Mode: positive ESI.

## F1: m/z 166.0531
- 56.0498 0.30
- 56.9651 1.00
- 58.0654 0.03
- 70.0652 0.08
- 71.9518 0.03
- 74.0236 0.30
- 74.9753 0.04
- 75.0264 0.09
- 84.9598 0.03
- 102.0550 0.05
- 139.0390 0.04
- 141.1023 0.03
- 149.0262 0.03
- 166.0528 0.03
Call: Composition C5H12NO3S+; not identified further. Some main peaks are unassigned, so the spectrum may be mixed. Retention time: 1.5 min.

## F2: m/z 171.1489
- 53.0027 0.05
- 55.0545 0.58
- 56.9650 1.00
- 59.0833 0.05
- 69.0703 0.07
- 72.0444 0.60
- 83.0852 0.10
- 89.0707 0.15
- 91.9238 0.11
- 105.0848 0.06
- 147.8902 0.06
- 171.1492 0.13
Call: Ion C9H19N2O+, likely [M+H]+ of C9H18N2O; structure open. Estimated probability 0.92. Retention time: 1.5 min.
Ranked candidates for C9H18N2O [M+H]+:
  38% 3-Cyclohexyl-1,1-dimethylurea, CN(C)C(=O)NC1CCCCC1
  62% not listed

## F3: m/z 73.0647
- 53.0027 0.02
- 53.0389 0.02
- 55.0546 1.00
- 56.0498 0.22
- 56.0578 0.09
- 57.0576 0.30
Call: Ion C4H9O+, likely [M+H]+ of C4H8O; structure open. Likely class: Organooxygen compounds. Estimated probability 0.97. Retention time: 1.5 min.
Ranked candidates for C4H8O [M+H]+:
  34% 2-methylpropanal, CC(C)C=O
  11% Butanone, CCC(C)=O
  55% not listed

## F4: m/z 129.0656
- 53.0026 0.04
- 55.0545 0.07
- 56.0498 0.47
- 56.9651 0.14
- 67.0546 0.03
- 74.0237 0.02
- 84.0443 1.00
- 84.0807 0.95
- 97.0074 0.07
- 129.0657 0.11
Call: Best ion formula, uncertain: C5H9N2O2+. Estimated probability 0.52. Retention time: 1.5 min.
Ranked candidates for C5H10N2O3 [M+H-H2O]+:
  30% Glutamine, NC(=O)CCC(N)C(=O)O
  70% not listed

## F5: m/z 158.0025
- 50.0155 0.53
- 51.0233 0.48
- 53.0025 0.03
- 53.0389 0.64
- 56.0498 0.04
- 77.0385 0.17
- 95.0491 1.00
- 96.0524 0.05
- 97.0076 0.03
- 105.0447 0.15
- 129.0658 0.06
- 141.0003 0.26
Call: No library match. Formula: undetermined. By mass alone: 53.0389 C4H5+, 51.0233 C4H3+. Retention time: 1.6 min.

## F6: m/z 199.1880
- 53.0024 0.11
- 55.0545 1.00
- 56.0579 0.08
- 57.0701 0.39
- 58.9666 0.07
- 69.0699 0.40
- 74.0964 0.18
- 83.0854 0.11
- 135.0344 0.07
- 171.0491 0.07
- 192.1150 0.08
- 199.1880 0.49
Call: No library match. Formula: undetermined. By mass alone: 74.0964 C4H12N+. Retention time: 1.6 min.

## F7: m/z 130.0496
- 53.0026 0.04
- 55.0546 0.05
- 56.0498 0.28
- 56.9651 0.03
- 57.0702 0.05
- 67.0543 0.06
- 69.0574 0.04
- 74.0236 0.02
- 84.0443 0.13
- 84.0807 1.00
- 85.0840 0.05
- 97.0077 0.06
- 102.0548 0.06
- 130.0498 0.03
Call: Composition C5H8NO3+; not identified further. Some main peaks are unassigned, so the spectrum may be mixed. Retention time: 1.6 min.

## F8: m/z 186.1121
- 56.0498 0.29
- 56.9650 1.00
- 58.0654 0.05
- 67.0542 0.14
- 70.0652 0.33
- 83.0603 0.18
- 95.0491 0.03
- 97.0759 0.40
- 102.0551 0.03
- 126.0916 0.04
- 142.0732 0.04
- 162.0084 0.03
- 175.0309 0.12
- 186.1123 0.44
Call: Best ion formula, uncertain: C9H16NO3+. This scan alone may not settle the call. Some main peaks are unassigned, so the spectrum may be mixed. Retention time: 1.6 min.

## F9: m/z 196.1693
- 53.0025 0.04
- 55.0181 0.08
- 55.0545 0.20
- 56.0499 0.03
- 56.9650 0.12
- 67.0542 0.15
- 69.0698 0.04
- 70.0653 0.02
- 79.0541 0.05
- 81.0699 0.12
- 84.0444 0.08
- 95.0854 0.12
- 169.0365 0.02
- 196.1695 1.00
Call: Ion C12H22NO+, likely [M+H]+ of C12H21NO; structure open. Estimated probability 0.81. Retention time: 1.6 min.

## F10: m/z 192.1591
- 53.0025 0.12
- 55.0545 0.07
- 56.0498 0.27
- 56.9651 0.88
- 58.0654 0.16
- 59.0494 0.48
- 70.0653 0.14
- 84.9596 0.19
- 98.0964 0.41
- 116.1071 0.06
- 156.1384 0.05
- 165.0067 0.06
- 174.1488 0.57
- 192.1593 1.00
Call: C9H21NO3, seen as [M+H]+; assigned to Triisopropanolamine, CC(O)CN(CC(C)O)CC(C)O. Likely class: Organonitrogen compounds. Estimated probability 0.94. Retention time: 1.6 min.
Ranked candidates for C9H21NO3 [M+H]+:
  94% Triisopropanolamine, CC(O)CN(CC(C)O)CC(C)O
  6% not listed

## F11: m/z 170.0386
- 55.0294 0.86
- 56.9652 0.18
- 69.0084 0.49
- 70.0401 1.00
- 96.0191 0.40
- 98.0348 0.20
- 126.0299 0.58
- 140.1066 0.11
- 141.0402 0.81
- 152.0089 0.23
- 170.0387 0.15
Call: Likely Uric acid, O=c1[nH]c(=O)c2[nH]c(O)nc2[nH]1 (C5H4N4O3, [M+H]+). Likely class: Imidazopyrimidines. The selected precursor is its M+1 isotope peak. Estimated probability 0.81. Retention time: 1.6 min.

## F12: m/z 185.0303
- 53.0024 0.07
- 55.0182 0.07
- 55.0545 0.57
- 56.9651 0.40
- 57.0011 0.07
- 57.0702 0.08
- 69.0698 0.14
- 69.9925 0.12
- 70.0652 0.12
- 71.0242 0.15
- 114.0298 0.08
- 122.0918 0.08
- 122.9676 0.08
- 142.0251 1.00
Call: Ion C5H5N4O4+, likely [M+H]+ of C5H4N4O4; structure open. Likely class: Imidazopyrimidines. This scan alone may not settle the call. Estimated probability 0.91. Retention time: 1.7 min.
Ranked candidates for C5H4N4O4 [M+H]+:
  33% 5-Hydroxyisourate, O=C1N=C(O)C2(O)NC(O)=NC2=N1
  20% 1,3,6,8-Tetraazaspiro[4.4]nonane-2,4,7,9-tetrone, O=C1NC(=O)C2(N1)NC(=O)NC2=O
  9% 4-hydroxy-3,9-dihydropurine-2,6,8-trione, O=C1N=C2C(=O)NC(=O)NC2(O)N1
  6% O=C1NC(=O)C23NC(=O)NC2(N1)O3
  6% 8,8-dihydroxy-3H-purine-2,6-dione, O=c1[nH]c(=O)c2c([nH]1)=NC(O)(O)N=2
  26% not listed

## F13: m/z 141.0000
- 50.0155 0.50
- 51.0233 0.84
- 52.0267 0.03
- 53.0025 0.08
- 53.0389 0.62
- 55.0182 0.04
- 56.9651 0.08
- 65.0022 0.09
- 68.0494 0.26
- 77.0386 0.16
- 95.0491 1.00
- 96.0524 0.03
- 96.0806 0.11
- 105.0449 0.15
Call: Composition C6H5O2S+; not identified further. Likely class: Benzene and substituted derivatives. Estimated probability 1.00. Retention time: 1.7 min.

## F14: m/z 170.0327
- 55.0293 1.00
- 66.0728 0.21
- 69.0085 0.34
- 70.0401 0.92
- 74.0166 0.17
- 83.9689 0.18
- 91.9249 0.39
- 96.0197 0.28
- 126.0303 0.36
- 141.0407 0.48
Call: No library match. Formula: undetermined. By mass alone: 69.0085 C2HN2O+, 55.0293 C2H3N2+. Retention time: 1.7 min.

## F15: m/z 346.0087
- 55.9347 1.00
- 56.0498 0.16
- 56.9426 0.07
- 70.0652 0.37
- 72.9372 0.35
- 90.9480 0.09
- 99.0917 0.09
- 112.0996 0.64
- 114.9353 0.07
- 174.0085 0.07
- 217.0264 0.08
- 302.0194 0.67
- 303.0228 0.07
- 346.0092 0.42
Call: Reads as iron adduct ion (FeC10H14N2O8+). Estimated probability 0.52. Retention time: 1.7 min.

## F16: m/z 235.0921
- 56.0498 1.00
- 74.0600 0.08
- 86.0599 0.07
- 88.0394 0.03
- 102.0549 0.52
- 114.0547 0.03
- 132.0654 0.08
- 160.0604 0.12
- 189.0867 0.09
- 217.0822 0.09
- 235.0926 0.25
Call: Likely Ethylenediaminetriacetic acid, O=C(O)CNCCN(CC(=O)O)CC(=O)O (C8H14N2O6, [M+H]+). Likely class: Carboxylic acids and derivatives. Estimated probability 0.71. Retention time: 1.7 min.
Ranked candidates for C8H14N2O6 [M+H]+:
  71% Ethylenediaminetriacetic acid, O=C(O)CNCCN(CC(=O)O)CC(=O)O
  29% not listed

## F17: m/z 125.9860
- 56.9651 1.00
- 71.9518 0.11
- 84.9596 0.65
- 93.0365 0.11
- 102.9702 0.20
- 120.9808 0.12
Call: Likely inorganic or metal-containing ion. Estimated probability 0.80. Retention time: 1.7 min.

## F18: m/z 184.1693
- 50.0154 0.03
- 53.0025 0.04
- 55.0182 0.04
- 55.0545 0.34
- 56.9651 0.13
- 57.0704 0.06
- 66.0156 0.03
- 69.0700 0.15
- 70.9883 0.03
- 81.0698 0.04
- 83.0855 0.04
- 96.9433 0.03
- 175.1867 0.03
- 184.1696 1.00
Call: Best ion formula, uncertain: C11H22NO+. This scan alone may not settle the call. Estimated probability 0.84. Retention time: 1.7 min.

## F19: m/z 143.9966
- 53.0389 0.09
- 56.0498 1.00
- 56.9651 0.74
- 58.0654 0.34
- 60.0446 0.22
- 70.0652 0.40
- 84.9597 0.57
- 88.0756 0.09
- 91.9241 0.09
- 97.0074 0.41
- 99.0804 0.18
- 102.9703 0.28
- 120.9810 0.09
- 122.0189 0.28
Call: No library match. Formula: undetermined. Retention time: 1.8 min.

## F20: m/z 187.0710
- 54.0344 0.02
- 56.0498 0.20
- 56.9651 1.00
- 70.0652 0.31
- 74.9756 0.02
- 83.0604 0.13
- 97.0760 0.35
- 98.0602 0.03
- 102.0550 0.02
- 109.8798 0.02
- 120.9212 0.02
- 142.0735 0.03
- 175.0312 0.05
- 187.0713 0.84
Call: Composition C7H11N2O4+; not identified further. This scan alone may not settle the call. Retention time: 1.8 min.

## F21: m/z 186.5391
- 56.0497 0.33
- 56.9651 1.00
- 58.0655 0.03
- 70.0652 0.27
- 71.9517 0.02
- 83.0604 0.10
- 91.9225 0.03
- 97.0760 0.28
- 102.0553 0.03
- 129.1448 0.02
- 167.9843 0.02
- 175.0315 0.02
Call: Likely inorganic or metal-containing ion. This scan alone may not settle the call. Estimated probability 0.78. Retention time: 1.8 min.

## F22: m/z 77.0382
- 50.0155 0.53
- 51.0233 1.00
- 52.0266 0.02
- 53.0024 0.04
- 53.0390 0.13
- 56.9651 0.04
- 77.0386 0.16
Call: Best ion formula, uncertain: C6H5+. Estimated probability 0.67. Retention time: 1.8 min.

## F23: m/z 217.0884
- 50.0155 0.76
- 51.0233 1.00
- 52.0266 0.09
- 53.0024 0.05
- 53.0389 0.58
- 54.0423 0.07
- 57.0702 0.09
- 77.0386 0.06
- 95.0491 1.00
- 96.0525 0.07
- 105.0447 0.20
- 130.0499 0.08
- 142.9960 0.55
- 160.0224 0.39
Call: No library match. Formula candidates: C10H17O3S+ (54% of fragment height). By mass alone: 95.0491 C6H7O+, 57.0702 C4H9+, 53.0389 C4H5+, 51.0233 C4H3+. Retention time: 1.8 min.

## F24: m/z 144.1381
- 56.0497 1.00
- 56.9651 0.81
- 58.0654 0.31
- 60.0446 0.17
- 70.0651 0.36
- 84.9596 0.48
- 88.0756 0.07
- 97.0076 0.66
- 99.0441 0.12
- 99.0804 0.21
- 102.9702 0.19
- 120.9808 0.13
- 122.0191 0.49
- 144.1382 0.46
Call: Best ion formula, uncertain: C8H18NO+. This spectrum alone may not be enough to confirm it. Some main peaks are unassigned, so the spectrum may be mixed. Retention time: 1.8 min.

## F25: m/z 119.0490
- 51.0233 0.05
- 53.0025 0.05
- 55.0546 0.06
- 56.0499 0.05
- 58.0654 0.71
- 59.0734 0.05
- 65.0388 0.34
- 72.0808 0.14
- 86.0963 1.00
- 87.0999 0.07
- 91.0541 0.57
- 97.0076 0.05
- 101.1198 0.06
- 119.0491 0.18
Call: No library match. Formula: undetermined. Neutral losses: CO to 91.0541. By mass alone: 91.0541 C7H7+, 72.0808 C4H10N+, 65.0388 C5H5+, 58.0654 C3H8N+, 55.0546 C4H7+. Retention time: 1.9 min.

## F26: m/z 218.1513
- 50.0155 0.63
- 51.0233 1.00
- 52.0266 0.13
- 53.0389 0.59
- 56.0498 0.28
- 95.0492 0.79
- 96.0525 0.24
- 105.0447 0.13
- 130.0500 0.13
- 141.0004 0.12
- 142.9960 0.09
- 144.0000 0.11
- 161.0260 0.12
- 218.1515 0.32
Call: Best ion formula, uncertain: C12H21NNaO+. This ion alone may not settle the call. Estimated probability 0.80. Retention time: 1.9 min.

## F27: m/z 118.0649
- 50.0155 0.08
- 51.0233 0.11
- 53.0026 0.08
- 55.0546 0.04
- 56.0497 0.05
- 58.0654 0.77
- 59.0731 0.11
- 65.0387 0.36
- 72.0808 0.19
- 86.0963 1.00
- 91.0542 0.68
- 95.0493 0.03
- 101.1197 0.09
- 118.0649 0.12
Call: Composition C8H8N+; not identified further. Retention time: 1.9 min.

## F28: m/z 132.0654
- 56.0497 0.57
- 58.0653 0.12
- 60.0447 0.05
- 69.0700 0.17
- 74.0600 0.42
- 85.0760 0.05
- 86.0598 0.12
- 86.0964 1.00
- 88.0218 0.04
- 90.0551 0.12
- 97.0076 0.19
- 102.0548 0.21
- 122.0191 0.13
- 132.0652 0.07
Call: Best ion formula, uncertain: C5H10NO3+. Estimated probability 0.60. Retention time: 1.9 min.

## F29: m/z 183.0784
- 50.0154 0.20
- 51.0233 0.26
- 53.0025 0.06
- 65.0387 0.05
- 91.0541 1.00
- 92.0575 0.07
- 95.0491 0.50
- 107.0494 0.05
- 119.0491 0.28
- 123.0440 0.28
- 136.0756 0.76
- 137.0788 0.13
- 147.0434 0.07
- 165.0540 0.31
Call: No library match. Formula: undetermined. By mass alone: 107.0494 C7H7O+, 95.0491 C6H7O+, 91.0541 C7H7+, 65.0387 C5H5+, 51.0233 C4H3+. Retention time: 1.9 min.

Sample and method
Source: Homo sapiens
Instrument: Q Exactive
Sample: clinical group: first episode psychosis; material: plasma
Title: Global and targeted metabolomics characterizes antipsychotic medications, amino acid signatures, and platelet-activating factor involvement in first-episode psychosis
